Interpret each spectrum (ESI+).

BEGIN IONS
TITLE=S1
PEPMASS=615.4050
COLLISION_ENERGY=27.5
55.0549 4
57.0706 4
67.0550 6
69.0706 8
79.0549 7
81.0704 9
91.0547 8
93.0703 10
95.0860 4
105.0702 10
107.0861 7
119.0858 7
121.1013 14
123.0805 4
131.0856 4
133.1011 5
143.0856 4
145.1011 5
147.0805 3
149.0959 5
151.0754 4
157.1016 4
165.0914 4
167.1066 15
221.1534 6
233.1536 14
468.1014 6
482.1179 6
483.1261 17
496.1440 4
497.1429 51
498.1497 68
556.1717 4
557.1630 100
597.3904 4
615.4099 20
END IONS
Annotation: Fragments with one fitting formula: 121.1013 C9H13+, 105.0702 C8H9+, 93.0703 C7H9+. Formula: undetermined. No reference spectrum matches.

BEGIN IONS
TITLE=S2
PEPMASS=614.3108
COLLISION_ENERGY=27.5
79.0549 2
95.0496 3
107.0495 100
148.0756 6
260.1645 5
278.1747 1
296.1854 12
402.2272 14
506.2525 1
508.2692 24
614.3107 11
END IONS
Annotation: Fragments with one fitting formula: 148.0756 C9H10NO+, 107.0495 C7H7O+. Formula: undetermined. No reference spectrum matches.

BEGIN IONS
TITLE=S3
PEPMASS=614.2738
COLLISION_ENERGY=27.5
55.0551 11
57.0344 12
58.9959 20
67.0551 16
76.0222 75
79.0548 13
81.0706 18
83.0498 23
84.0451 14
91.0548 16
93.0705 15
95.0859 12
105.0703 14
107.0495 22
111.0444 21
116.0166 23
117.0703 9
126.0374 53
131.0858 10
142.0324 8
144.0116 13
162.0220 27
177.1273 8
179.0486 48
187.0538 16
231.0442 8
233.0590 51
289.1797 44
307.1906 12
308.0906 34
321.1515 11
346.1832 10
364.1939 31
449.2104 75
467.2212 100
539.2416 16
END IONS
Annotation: Fragments: 467.2212 C23H35N2O6S+, 449.2104 C23H33N2O5S+, 126.0374 C6H8NS+, 76.0222 C2H6NS+. C28H44N3O10S+; most likely C28H43N3O10S as [M+H]+. No structure assigned.

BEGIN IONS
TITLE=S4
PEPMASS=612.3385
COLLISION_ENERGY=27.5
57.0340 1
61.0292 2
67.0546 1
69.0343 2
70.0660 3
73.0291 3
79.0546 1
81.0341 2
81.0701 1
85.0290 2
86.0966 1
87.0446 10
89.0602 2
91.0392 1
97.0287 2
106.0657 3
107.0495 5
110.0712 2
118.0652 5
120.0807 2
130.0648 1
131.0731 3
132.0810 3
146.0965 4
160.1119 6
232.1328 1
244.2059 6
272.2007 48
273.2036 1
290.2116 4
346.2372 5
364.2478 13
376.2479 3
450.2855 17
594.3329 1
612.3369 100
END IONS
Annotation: Fragments with one fitting formula: 118.0652 C8H8N+, 107.0495 C7H7O+, 87.0446 C4H7O2+. Formula: undetermined. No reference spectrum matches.

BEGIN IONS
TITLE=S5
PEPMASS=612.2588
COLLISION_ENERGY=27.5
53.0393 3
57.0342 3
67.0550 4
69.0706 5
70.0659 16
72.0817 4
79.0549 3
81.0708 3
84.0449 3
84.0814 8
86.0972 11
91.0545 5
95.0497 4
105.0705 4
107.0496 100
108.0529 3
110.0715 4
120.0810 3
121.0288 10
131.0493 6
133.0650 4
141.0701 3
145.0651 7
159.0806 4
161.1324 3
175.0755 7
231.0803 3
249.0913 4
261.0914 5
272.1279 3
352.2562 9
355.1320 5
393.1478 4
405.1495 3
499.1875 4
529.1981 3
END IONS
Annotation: Fragments with one fitting formula: 107.0496 C7H7O+, 86.0972 C5H12N+, 84.0814 C5H10N+. Formula: undetermined. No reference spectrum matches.

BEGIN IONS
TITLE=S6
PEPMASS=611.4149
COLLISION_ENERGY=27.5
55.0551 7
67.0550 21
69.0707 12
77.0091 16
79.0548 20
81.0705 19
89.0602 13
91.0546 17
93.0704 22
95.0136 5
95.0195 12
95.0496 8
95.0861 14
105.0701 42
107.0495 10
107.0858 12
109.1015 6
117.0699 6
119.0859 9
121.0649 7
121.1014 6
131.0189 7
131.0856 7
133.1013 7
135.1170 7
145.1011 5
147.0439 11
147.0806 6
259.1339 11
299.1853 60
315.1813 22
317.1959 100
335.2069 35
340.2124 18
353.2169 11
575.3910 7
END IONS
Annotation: Fragments with one fitting formula: 105.0701 C8H9+, 93.0704 C7H9+, 79.0548 C6H7+. Tentative formulas, best first: C34H59O9+ (75% of fragment height). If right, neutral C34H58O9, [M+H]+. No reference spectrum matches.

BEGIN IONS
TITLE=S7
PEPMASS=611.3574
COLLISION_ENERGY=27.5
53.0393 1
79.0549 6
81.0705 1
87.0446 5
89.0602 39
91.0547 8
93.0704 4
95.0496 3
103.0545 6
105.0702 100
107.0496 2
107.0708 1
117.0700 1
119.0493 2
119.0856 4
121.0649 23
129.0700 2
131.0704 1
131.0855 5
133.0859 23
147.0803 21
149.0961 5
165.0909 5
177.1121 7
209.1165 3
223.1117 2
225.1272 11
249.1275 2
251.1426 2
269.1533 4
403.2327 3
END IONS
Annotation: Fragments with one fitting formula: 121.0649 C8H9O+, 105.0702 C8H9+, 89.0602 C4H9O2+. Formula: undetermined. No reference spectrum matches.

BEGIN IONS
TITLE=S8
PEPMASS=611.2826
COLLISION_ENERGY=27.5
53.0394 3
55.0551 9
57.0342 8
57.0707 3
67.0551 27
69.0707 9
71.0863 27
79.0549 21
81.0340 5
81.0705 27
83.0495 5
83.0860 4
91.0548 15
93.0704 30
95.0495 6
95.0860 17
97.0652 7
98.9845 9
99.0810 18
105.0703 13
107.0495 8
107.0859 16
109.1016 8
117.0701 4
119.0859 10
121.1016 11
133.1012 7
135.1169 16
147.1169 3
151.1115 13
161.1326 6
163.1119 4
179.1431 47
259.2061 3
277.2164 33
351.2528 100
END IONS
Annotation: A weak lead: PI 18:2, C27H47O13P, [M+H]+.

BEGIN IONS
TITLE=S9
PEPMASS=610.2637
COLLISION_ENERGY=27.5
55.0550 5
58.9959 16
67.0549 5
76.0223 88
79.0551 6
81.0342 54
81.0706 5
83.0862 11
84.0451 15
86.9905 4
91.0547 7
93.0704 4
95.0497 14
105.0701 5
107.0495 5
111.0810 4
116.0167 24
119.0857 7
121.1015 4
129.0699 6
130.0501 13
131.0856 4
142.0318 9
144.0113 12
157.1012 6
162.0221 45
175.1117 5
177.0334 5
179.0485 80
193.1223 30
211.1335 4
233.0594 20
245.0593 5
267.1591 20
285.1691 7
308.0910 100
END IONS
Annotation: Fragments with one fitting formula: 95.0497 C6H7O+, 84.0451 C4H6NO+, 81.0342 C5H5O+. Formula: undetermined. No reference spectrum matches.

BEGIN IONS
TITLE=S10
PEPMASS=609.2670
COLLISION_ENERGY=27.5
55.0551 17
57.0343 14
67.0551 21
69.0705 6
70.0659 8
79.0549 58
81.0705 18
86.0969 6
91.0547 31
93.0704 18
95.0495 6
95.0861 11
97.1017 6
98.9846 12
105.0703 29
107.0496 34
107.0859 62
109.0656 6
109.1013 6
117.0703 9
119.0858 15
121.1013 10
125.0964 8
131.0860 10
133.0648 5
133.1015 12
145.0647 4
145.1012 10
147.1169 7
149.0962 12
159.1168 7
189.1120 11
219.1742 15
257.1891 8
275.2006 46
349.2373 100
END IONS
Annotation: Peaks explained: 349.2373 C21H33O4+, 107.0859 C8H11+. A weak lead: PI 18:3, C27H45O13P, [M+H]+.

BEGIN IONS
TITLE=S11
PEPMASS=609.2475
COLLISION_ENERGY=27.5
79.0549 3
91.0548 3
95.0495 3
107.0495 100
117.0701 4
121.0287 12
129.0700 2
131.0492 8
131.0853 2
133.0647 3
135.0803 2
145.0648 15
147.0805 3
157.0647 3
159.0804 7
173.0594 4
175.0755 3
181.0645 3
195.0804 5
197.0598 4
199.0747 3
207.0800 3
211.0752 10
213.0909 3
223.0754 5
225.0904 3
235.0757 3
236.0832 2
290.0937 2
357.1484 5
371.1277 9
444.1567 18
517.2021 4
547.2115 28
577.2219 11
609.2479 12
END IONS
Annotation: Losses from the precursor: CH4O to 577.2219. Fragments with one fitting formula: 159.0804 C11H11O+, 145.0648 C10H9O+, 107.0495 C7H7O+. Formula: undetermined. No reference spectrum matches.

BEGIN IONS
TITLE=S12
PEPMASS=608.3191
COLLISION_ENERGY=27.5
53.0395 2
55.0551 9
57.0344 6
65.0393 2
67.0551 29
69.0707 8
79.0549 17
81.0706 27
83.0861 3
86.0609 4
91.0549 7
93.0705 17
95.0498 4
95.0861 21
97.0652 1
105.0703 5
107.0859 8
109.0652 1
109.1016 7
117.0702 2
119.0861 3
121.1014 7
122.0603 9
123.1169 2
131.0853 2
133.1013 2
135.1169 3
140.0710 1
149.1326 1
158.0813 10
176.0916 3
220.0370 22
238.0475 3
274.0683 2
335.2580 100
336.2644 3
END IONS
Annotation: Fragments with one fitting formula: 95.0861 C7H11+, 93.0705 C7H9+, 81.0706 C6H9+. Tentative formulas, best first: C28H51NO11P+ (78% of fragment height); C33H47NNaO8+ (78% of fragment height). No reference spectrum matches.

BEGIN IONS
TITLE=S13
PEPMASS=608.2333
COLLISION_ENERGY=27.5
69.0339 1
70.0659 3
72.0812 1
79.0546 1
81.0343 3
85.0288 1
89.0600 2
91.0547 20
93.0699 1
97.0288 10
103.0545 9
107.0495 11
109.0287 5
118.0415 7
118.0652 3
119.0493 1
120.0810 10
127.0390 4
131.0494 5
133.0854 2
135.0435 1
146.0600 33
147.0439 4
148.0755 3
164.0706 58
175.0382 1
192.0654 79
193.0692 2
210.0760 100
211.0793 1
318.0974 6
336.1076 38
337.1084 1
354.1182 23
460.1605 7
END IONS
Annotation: Fragments with one fitting formula: 146.0600 C9H8NO+, 107.0495 C7H7O+, 91.0547 C7H7+. Formula: undetermined. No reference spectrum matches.

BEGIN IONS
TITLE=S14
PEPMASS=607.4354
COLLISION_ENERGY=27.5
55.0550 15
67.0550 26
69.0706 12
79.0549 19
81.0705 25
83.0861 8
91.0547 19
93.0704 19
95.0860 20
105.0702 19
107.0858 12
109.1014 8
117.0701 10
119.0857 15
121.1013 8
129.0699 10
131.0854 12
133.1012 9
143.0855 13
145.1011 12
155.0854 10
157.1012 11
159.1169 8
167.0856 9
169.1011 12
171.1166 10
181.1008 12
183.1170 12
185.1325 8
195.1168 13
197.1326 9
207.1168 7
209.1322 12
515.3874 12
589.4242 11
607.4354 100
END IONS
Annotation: Fragments with one fitting formula: 95.0860 C7H11+, 81.0705 C6H9+, 79.0549 C6H7+. Formula: undetermined. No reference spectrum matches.

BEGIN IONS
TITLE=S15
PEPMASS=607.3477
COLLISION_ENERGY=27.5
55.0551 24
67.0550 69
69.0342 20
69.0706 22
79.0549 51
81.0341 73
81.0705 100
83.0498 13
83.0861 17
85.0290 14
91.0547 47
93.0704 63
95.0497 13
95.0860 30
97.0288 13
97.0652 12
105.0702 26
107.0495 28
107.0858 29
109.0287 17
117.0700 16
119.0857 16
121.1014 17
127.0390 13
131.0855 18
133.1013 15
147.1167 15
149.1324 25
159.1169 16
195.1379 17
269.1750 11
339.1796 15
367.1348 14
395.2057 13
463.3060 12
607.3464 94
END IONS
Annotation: Assigned ions: 93.0704 C7H9+, 91.0547 C7H7+, 81.0705 C6H9+, 81.0341 C5H5O+, 79.0549 C6H7+, 67.0550 C5H7+. Tentative composition C33H51O10+.

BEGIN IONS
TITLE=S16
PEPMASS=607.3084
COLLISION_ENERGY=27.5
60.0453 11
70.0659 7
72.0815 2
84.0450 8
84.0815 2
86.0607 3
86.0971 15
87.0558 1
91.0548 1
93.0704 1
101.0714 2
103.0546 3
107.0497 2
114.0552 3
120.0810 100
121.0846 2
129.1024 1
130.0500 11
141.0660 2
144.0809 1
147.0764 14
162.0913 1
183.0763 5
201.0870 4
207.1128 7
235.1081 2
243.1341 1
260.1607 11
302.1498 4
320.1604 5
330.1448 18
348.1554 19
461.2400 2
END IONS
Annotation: Fragments with one fitting formula: 147.0764 C5H11N2O3+, 120.0810 C8H10N+, 86.0971 C5H12N+. Tentative formulas, best first: C28H43N6O9+ (88% of fragment height). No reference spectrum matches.

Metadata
Species named by the depositors: Cucurbita moschata
Mass spectrometer: Q Exactive
Study: Reference metabolome of Cucurbita moschata, several tissues, redundant spectra removed
